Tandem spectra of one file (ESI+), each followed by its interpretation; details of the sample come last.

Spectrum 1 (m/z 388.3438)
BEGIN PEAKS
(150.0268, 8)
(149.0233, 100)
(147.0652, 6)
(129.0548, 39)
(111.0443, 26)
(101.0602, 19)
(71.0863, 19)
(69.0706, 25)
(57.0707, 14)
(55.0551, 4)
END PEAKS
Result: Best ion formula, uncertain: C22H46NO4+. A better scan would help confirm this. Estimated probability 0.84. Elutes at 42.0 min.
Peak formulas, by exact mass: 55.0551: C4H7+ | 57.0707: C4H9+ | 69.0706: C5H9+ | 71.0863: C5H11+ | 101.0602: C5H9O2+ | 111.0443: C6H7O2+ | 129.0548: C6H9O3+ | 147.0652: C6H11O4+

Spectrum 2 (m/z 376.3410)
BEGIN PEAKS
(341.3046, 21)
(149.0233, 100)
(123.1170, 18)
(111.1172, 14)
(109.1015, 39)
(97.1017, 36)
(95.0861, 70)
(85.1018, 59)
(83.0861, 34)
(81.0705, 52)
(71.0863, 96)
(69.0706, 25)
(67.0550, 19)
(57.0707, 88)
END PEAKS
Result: The ion is C21H46NO4+. Class: Glycerolipids. Estimated probability 1.00. Elutes at 42.0 min.
Peak formulas, by exact mass: 57.0707: C4H9+ | 67.0550: C5H7+ | 69.0706: C5H9+ | 71.0863: C5H11+ | 81.0705: C6H9+ | 83.0861: C6H11+ | 85.1018: C6H13+ | 95.0861: C7H11+ | 97.1017: C7H13+ | 109.1015: C8H13+ | 111.1172: C8H15+ | 123.1170: C9H15+ | 341.3046: C21H41O3+ (loss of H2O + NH3)

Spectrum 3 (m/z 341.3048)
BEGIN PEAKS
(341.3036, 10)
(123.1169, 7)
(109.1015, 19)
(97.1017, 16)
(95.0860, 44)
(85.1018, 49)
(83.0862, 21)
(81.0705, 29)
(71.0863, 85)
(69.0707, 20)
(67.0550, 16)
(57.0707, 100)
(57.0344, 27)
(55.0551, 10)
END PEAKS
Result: Probably MG 18:0, C21H42O4, as [M+H-H2O]+. Estimated probability 0.81. Elutes at 42.1 min.
Peak formulas, by exact mass: 55.0551: C4H7+ | 57.0344: C3H5O+ | 57.0707: C4H9+ | 67.0550: C5H7+ | 69.0707: C5H9+ | 71.0863: C5H11+ | 81.0705: C6H9+ | 83.0862: C6H11+ | 85.1018: C6H13+ | 95.0860: C7H11+ | 97.1017: C7H13+ | 109.1015: C8H13+ | 123.1169: C9H15+ | 341.3036: C21H41O3+ precursor

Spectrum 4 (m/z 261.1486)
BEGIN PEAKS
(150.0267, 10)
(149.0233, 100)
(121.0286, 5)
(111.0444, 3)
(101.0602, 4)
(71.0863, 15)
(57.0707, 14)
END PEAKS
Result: Tentatively MEHP, CCCCC(CC)COC(=O)c1ccccc1C(=O)O (C16H22O4, [M+H-H2O]+). Class: Benzene and substituted derivatives. Estimated probability 0.65. Elutes at 42.1 min.
Possible structures for C16H22O4 [M+H-H2O]+ (probability): MEHP, CCCCC(CC)COC(=O)c1ccccc1C(=O)O: 0.65 | Octyl hydrogen phthalate, CCCCCCCCOC(=O)c1ccccc1C(=O)O: 0.09 | none of these: 0.26
Peak formulas, by exact mass: 57.0707: C4H9+ | 71.0863: C5H11+ (loss of C11H10O3) | 121.0286: C7H5O2+ (loss of C9H16O)

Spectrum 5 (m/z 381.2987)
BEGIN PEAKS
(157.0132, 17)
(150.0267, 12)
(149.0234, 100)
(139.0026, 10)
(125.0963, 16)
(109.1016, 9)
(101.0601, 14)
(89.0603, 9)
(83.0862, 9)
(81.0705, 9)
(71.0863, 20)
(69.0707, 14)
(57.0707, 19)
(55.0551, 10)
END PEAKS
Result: The ion is C21H42NaO4+. Another ion of the same compound would help confirm this. Elutes at 42.1 min.

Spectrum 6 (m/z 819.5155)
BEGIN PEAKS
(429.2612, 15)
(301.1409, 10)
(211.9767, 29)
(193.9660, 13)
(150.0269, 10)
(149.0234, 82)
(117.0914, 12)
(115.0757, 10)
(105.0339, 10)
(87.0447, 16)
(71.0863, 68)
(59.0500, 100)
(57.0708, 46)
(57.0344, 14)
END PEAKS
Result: Fragments with one fitting formula: 87.0447 C4H7O2+, 71.0863 C5H11+, 59.0500 C3H7O+, 57.0708 C4H9+, 57.0344 C3H5O+. Elutes at 42.1 min.

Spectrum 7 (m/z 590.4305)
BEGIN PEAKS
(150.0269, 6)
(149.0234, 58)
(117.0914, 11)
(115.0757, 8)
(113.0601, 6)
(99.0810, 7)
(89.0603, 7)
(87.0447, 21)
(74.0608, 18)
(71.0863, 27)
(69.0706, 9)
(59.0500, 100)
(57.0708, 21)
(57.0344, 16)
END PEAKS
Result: Fragments with one fitting formula: 89.0603 C4H9O2+, 87.0447 C4H7O2+, 74.0608 C3H8NO+, 71.0863 C5H11+, 69.0706 C5H9+, 59.0500 C3H7O+, 57.0708 C4H9+, 57.0344 C3H5O+. Elutes at 42.2 min.

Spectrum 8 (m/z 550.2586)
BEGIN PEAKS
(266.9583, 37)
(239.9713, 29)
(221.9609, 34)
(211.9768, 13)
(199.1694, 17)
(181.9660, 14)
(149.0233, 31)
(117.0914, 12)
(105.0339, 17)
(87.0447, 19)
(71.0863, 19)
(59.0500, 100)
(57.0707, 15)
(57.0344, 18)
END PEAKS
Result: Fragments with one fitting formula: 87.0447 C4H7O2+, 71.0863 C5H11+, 59.0500 C3H7O+, 57.0707 C4H9+, 57.0344 C3H5O+. Elutes at 42.2 min.

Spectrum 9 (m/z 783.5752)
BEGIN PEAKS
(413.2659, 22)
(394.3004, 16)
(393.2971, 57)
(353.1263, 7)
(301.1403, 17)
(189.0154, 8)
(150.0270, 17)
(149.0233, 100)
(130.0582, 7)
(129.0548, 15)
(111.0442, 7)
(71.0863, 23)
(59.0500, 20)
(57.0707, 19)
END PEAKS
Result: Fragments with one fitting formula: 71.0863 C5H11+, 59.0500 C3H7O+, 57.0707 C4H9+. Elutes at 42.3 min.

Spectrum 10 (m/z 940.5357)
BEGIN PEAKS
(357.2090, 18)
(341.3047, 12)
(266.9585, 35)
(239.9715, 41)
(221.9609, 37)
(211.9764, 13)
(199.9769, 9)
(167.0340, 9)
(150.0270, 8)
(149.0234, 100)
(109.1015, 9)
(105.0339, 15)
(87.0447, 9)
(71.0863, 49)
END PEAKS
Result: Fragments with one fitting formula: 87.0447 C4H7O2+, 71.0863 C5H11+. Elutes at 42.3 min.

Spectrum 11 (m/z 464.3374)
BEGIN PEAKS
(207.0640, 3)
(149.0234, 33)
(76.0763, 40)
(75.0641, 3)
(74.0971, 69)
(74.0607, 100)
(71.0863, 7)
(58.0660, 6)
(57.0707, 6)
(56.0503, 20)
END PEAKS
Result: Candidate ion formulas, none certain: C27H46NO5+ (score 0.72, explains 92%). Top candidate: [M+H]+ of C27H45NO5. Under C27H46NO5+: assigned ions: 76.0763 C3H10NO+, 74.0971 C4H12N+, 74.0607 C3H8NO+, 71.0863 C5H11+, 58.0660 C3H8N+, 57.0707 C4H9+, 56.0503 C3H6N+. Elutes at 42.3 min.

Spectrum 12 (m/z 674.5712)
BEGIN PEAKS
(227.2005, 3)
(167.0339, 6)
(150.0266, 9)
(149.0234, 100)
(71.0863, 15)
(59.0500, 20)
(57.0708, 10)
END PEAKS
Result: Fragments with one fitting formula: 71.0863 C5H11+, 59.0500 C3H7O+, 57.0708 C4H9+. Elutes at 42.3 min.

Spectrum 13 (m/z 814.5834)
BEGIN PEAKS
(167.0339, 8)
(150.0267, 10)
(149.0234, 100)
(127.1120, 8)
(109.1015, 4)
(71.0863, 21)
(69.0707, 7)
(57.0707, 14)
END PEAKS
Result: Fragments with one fitting formula: 71.0863 C5H11+, 69.0707 C5H9+, 57.0707 C4H9+. Elutes at 42.3 min.

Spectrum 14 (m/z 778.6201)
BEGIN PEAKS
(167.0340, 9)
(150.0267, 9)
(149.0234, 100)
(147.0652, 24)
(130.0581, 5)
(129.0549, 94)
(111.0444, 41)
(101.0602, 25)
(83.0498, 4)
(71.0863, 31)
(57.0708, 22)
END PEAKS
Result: Fragments with one fitting formula: 71.0863 C5H11+, 57.0708 C4H9+. Elutes at 42.3 min.

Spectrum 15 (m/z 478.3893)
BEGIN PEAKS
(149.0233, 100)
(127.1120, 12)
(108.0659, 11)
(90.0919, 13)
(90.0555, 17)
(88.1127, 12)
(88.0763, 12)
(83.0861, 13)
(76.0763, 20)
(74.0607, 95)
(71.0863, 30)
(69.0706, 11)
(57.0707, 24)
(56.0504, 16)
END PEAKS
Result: Best ion formula, uncertain: C29H52NO4+. Estimated probability 0.60. Elutes at 42.4 min.
Peak formulas, by exact mass: 56.0504: C3H6N+ | 57.0707: C4H9+ | 69.0706: C5H9+ | 71.0863: C5H11+ | 74.0607: C3H8NO+ | 76.0763: C3H10NO+ | 83.0861: C6H11+ | 88.0763: C4H10NO+ | 88.1127: C5H14N+ | 90.0555: C3H8NO2+ | 90.0919: C4H12NO+ | 108.0659: C3H10NO3+ | 127.1120: C8H15O+

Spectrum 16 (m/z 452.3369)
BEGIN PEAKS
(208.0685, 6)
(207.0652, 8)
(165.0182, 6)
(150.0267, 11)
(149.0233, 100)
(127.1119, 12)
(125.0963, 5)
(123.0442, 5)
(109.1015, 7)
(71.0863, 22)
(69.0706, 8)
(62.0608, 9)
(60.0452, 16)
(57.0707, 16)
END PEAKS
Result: Fragments with one fitting formula: 71.0863 C5H11+, 69.0706 C5H9+, 62.0608 C2H8NO+, 60.0452 C2H6NO+, 57.0707 C4H9+. Elutes at 42.4 min.

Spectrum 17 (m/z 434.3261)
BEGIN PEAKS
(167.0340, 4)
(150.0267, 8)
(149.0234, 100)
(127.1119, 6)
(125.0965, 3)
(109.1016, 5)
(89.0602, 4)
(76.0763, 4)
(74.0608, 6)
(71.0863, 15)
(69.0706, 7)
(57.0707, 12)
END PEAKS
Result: Best ion formula, uncertain: C26H44NO4+. Estimated probability 0.70. Elutes at 42.4 min.
Peak formulas, by exact mass: 57.0707: C4H9+ | 69.0706: C5H9+ | 71.0863: C5H11+ | 74.0608: C3H8NO+ | 76.0763: C3H10NO+ | 109.1016: C8H13+ | 127.1119: C8H15O+

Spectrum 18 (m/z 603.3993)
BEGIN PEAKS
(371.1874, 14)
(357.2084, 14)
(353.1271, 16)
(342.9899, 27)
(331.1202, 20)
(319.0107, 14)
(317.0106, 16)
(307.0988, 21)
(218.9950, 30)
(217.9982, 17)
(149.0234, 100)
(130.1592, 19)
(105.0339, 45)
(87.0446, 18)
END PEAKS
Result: Fragments with one fitting formula: 130.1592 C8H20N+, 87.0446 C4H7O2+. Elutes at 42.4 min.

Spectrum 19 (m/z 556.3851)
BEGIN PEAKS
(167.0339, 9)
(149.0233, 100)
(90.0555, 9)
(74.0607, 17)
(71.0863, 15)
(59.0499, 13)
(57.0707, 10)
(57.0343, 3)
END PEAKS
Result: Fragments with one fitting formula: 90.0555 C3H8NO2+, 74.0607 C3H8NO+, 71.0863 C5H11+, 59.0499 C3H7O+, 57.0707 C4H9+. Elutes at 42.4 min.

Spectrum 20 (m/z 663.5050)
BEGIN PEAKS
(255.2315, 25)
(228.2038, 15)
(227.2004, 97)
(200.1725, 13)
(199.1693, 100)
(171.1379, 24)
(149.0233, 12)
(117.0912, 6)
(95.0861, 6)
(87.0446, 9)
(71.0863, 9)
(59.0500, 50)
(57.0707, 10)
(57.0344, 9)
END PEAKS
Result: Fragments with one fitting formula: 87.0446 C4H7O2+, 71.0863 C5H11+, 59.0500 C3H7O+, 57.0707 C4H9+, 57.0344 C3H5O+. Candidate ion formulas, none certain: C36H71O10+ (score 0.24, explains 87%). Elutes at 42.5 min.

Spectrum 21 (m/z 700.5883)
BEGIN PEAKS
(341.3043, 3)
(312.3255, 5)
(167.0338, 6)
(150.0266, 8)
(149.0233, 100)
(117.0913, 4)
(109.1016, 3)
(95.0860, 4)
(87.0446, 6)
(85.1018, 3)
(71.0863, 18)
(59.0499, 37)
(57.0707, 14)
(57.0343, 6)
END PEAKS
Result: Fragments with one fitting formula: 87.0446 C4H7O2+, 71.0863 C5H11+, 59.0499 C3H7O+, 57.0707 C4H9+, 57.0343 C3H5O+. Elutes at 42.6 min.

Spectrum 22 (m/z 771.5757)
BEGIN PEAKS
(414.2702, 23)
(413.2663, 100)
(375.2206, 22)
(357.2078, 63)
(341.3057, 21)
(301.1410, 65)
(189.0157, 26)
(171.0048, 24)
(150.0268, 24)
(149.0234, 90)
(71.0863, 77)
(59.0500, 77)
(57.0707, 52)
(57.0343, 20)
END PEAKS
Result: Fragments with one fitting formula: 71.0863 C5H11+, 59.0500 C3H7O+, 57.0707 C4H9+, 57.0343 C3H5O+. Elutes at 42.6 min.

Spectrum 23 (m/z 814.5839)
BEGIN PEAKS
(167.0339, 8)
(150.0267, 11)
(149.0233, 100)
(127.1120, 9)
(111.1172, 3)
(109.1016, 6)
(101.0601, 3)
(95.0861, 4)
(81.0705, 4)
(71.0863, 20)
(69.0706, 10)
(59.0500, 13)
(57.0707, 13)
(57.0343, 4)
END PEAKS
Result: Fragments with one fitting formula: 71.0863 C5H11+, 69.0706 C5H9+, 59.0500 C3H7O+, 57.0707 C4H9+. Elutes at 42.7 min.

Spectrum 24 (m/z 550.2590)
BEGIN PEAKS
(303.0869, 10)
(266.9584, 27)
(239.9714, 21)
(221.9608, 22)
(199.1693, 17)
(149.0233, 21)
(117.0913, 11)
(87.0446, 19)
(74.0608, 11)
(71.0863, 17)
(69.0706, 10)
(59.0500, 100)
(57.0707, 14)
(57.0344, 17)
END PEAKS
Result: Fragments with one fitting formula: 87.0446 C4H7O2+, 74.0608 C3H8NO+, 71.0863 C5H11+, 69.0706 C5H9+, 59.0500 C3H7O+, 57.0707 C4H9+, 57.0344 C3H5O+. Elutes at 42.7 min.

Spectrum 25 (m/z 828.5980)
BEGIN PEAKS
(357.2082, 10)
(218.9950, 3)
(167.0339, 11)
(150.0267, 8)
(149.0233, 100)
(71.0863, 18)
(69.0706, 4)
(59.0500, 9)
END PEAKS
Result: Fragments with one fitting formula: 71.0863 C5H11+, 59.0500 C3H7O+. Elutes at 42.7 min.

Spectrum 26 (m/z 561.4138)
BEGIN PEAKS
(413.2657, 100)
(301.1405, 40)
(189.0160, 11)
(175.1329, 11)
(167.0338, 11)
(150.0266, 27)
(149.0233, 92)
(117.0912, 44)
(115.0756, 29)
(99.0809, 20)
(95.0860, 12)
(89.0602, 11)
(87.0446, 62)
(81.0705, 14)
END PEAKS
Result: Fragments with one fitting formula: 89.0602 C4H9O2+, 87.0446 C4H7O2+. Elutes at 42.8 min.

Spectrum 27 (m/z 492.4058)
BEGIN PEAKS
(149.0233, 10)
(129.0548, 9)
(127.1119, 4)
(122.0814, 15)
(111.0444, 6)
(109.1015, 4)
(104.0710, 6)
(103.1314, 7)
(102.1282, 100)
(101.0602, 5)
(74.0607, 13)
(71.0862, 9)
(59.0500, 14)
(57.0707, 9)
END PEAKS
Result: Best ion formula, uncertain: C30H54NO4+. The call may need more than this one scan. Estimated probability 0.66. Elutes at 42.8 min.
Peak formulas, by exact mass: 57.0707: C4H9+ | 59.0500: C3H7O+ | 71.0862: C5H11+ | 101.0602: C5H9O2+ | 111.0444: C6H7O2+ | 129.0548: C6H9O3+

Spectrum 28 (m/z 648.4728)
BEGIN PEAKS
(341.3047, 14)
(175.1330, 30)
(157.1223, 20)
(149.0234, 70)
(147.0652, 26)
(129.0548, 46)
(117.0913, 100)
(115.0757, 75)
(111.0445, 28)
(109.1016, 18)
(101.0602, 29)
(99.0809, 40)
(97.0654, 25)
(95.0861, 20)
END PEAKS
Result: No annotation. Elutes at 42.9 min.

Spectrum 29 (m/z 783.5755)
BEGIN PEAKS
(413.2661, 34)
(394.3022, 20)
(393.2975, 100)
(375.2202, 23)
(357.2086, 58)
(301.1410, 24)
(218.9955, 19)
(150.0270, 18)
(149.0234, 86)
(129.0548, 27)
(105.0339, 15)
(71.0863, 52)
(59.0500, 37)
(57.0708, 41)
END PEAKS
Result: Fragments with one fitting formula: 71.0863 C5H11+, 59.0500 C3H7O+, 57.0708 C4H9+. Elutes at 43.0 min.

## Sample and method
Sample origin: Theonella swinhoei
Instrument: Q Exactive
Study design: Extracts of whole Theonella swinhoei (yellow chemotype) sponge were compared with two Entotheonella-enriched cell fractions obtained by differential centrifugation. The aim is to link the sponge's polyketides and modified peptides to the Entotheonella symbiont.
Sample metadata: strain: yellow chemotype
Dataset: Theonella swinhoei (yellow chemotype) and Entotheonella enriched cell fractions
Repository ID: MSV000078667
